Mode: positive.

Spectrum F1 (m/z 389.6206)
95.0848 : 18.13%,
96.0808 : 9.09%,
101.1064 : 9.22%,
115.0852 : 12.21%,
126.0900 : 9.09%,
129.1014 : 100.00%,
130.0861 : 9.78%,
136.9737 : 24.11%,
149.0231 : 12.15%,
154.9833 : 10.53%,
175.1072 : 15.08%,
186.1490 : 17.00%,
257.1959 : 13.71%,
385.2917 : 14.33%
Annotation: Fragments with one fitting formula: 115.0852 C5H11N2O+, 101.1064 C5H13N2+, 96.0808 C6H10N+. Elutes at 6.4 min.

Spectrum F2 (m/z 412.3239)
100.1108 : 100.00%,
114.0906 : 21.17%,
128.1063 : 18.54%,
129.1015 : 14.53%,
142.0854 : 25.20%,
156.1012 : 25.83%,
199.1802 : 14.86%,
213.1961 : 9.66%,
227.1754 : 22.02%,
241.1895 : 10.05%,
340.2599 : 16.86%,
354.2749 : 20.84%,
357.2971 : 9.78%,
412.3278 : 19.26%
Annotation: Fragments with one fitting formula: 100.1108 C6H14N+. Elutes at 6.4 min.

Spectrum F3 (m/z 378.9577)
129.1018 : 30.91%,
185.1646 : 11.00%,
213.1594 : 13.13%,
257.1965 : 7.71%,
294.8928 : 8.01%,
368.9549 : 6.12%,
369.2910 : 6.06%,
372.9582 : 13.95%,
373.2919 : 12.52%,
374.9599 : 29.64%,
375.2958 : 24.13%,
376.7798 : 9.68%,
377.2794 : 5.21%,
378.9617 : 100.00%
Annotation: No annotation. Elutes at 6.4 min.

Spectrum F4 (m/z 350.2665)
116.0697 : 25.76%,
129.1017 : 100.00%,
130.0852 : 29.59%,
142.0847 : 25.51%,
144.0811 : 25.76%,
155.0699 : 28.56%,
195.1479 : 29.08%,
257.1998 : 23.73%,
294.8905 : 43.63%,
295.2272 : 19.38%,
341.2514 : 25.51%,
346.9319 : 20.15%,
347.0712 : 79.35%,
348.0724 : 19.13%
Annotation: Fragments with one fitting formula: 116.0697 C5H10NO2+. Elutes at 6.5 min.

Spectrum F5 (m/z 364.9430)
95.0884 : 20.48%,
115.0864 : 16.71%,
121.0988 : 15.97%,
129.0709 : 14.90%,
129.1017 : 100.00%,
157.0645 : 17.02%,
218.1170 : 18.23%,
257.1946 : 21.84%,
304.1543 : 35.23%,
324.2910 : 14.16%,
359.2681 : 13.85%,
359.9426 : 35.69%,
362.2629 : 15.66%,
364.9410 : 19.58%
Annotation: Fragments with one fitting formula: 115.0864 C5H11N2O+. Elutes at 6.5 min.

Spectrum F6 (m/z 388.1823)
95.0837 : 20.67% [C7H11+],
115.0860 : 20.13% [C5H11N2O+],
120.0795 : 14.61% [C8H10N+],
128.1059 : 13.13% [C7H14NO+],
129.1016 : 100.00%,
130.0635 : 18.26% [C9H8N+],
136.9745 : 26.95%,
144.0801 : 14.29% [C10H10N+],
149.0219 : 16.16% [C8H5O3+],
156.1002 : 17.71% [C8H14NO2+],
184.0750 : 18.03% [C12H10NO+],
229.0961 : 12.90% [C13H13N2O2+],
257.1960 : 17.57%,
378.2835 : 17.48%
Annotation: Likely formula C20H25N3O5 ([M+H]+, ion C20H26N3O5+). This scan alone may not settle the call. Elutes at 6.4 min.

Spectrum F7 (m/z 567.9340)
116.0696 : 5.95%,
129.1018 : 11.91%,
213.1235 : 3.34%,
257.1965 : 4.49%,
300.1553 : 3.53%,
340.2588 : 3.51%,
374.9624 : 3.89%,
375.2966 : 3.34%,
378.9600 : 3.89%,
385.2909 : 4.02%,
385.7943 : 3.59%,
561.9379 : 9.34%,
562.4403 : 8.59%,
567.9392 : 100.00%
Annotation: Fragments with one fitting formula: 116.0696 C5H10NO2+. Elutes at 6.5 min.

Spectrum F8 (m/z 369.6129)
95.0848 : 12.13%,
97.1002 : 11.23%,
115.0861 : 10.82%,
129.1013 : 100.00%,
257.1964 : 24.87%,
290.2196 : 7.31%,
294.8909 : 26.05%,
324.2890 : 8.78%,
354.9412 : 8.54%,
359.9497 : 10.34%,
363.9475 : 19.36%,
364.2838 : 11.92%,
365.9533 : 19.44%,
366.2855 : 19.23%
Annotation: Fragments with one fitting formula: 115.0861 C5H11N2O+, 97.1002 C7H13+. Elutes at 6.4 min.

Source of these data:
Source: Photorhabdus or Xenorhabdus
Mass spectrometer: impact
Preparation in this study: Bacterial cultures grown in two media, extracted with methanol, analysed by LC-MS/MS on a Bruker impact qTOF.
Material: bacterial culture extract
Extract: methanol
Method: Bruker impact qTOF LC-MS/MS
Study: PhotoXeno Thai screen
